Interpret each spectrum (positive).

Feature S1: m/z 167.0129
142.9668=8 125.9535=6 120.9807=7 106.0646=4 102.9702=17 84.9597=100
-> Likely calcium adduct ion: CaC5H7N2O2+. RT 189 s.

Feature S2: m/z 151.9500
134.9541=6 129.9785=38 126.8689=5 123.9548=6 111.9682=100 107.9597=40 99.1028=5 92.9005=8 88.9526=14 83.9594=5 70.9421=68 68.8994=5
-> Likely inorganic or metal-containing ion. RT 190 s.

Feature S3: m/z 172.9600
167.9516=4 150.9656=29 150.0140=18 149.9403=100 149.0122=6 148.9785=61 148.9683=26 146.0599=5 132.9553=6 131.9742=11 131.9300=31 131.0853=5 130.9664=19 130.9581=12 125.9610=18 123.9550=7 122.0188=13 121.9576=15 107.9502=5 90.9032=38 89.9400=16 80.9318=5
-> Likely inorganic or metal-containing ion. RT 192 s.

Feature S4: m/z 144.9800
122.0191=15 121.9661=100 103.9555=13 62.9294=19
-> Likely inorganic or metal-containing ion. RT 193 s.

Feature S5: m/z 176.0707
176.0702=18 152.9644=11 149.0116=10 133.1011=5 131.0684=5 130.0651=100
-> Ion C10H10NO2+, likely [M+H]+ of C10H9NO2; structure open. This scan alone may not settle the call. RT 193 s.
Structure candidates for C10H9NO2 [M+H]+, most likely first: Indole-3-acetic acid, O=C(O)Cc1c[nH]c2ccccc12 22%; something else 78%
Fragment ions: 130.0651 C9H8N+; 176.0702 precursor

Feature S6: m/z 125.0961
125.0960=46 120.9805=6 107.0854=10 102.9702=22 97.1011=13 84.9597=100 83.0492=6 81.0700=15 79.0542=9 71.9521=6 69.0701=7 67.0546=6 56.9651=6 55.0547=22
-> Ion C8H13O+, likely [M+H]+ of C8H12O; structure open. Much of the strong signal is not assigned to this ion. RT 195 s.

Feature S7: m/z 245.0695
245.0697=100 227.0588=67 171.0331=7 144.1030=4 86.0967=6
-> Likely metal adduct ion. This scan alone may not settle the call. RT 196 s.

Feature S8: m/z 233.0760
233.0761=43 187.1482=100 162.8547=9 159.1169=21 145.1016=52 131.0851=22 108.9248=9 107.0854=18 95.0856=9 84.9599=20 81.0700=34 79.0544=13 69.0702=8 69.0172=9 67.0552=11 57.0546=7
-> Formula: undetermined. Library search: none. RT 197 s.

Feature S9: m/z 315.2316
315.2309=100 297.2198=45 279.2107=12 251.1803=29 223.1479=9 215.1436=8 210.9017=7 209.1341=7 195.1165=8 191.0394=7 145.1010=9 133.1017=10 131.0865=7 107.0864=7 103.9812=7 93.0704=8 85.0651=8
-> Ion formula C21H31O2+; adduct and structure open. RT 199 s.

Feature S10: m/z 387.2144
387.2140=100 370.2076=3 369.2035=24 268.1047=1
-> Ion formula probably C21H32NaO5+. RT 209 s.
Structure candidates for C21H32O5 [M+Na]+, most likely first: CCC=CCC(O)C=CC1C(O)CC2OC(=CCCCCC(=O)O)CC21 11%; brassicicene F, COCC1(O)CCC2C1=CC1C(=C(C(C)C)C(=O)C1(C)O)CC(O)C2C 4%; something else 85%
Fragment ions: 369.2035 C21H30NaO4+; 387.2140 precursor

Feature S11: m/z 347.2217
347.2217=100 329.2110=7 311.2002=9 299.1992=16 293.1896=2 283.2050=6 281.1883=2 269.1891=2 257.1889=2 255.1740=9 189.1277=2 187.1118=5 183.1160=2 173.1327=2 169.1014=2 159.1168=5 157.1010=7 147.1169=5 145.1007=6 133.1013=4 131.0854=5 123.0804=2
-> Ion formula C21H31O4+; adduct and structure open. RT 210 s.
Fragment ions: 123.0804 C8H11O+; 131.0854 C10H11+; 133.1013 C10H13+; 145.1007 C11H13+; 147.1169 C11H15+; 157.1010 C12H13+; 159.1168 C12H15+; 169.1014 C13H13+; 173.1327 C13H17+; 183.1160 C14H15+; 187.1118 C13H15O+; 189.1277 C13H17O+; 255.1740 C18H23O+; 257.1889 C18H25O+; 269.1891 C19H25O+; 283.2050 C20H27O+; 293.1896 C21H25O+; 311.2002 C21H27O2+; 329.2110 C21H29O3+; 347.2217 precursor

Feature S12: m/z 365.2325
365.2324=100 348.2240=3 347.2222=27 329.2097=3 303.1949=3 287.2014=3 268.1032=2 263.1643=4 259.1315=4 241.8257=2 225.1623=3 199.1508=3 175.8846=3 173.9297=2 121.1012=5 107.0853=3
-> Ion C21H33O5+, likely [M+H]+ of C21H32O5; structure open. RT 211 s.
Structure candidates for C21H32O5 [M+H]+, most likely first: Tetrahydrocortisone, CC12CCC(O)CC1CCC1C2C(=O)CC2(C)C1CCC2(O)C(=O)CO 34%; something else 66%
Fragment ions: 107.0853 C8H11+; 121.1012 C9H13+; 263.1643 C16H23O3+; 287.2014 C19H27O2+; 303.1949 C19H27O3+; 329.2097 C21H29O3+; 347.2222 C21H31O4+; 365.2324 precursor

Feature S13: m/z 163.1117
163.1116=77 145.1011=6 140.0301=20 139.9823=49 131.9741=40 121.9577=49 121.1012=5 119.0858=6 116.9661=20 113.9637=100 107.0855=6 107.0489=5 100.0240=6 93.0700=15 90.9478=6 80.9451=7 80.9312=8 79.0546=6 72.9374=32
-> Ion formula C11H15O+; adduct and structure open. This scan alone may not settle the call. Much of the strong signal is not assigned to this ion. RT 213 s.

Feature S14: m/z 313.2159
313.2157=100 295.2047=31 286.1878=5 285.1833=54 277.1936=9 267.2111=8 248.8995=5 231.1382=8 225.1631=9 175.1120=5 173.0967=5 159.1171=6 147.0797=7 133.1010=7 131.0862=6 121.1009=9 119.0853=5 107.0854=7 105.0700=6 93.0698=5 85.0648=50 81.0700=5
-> Ion formula C21H29O2+; adduct and structure open. RT 215 s.
Structure candidates for C21H28O2 [M+H]+, most likely first: dydrogesterone, CC(=O)C1CCC2C3C=CC4=CC(=O)CCC4(C)C3CCC12C 37%; CC(=O)C1CCC2C3C(=O)C=C4C=CCCC4(C)C3CCC12C 15%; CC(=O)C1CCC2C3CC=C4C=CCCC4(C)C3C(=O)CC12C 12%; CC(=O)C1CCC2C3CC(=O)C4=CC=CCC4(C)C3CCC12C 7%; CC(=O)C1CCC2C3C=CC4=CCC(=O)CC4(C)C3CCC12C 4%; something else 25%
Fragment ions: 81.0700 C6H9+; 85.0648 C5H9O+; 93.0698 C7H9+; 105.0700 C8H9+; 107.0854 C8H11+; 119.0853 C9H11+; 121.1009 C9H13+; 131.0862 C10H11+; 133.1010 C10H13+; 147.0797 C10H11O+; 159.1171 C12H15+; 173.0967 C12H13O+; 175.1120 C12H15O+; 225.1631 C17H21+; 231.1382 C15H19O2+; 267.2111 C20H27+; 295.2047 C21H27O+; 313.2157 precursor

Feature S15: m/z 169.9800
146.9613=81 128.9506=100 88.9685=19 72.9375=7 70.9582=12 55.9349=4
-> Likely inorganic or metal-containing ion. RT 218 s.

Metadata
Source: Rattus
MS platform: Q Exactive
Preparation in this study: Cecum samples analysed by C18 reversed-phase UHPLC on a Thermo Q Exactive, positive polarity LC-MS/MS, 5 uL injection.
Material: cecum
Method: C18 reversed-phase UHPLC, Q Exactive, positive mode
Study: SEED - Rat Cecum
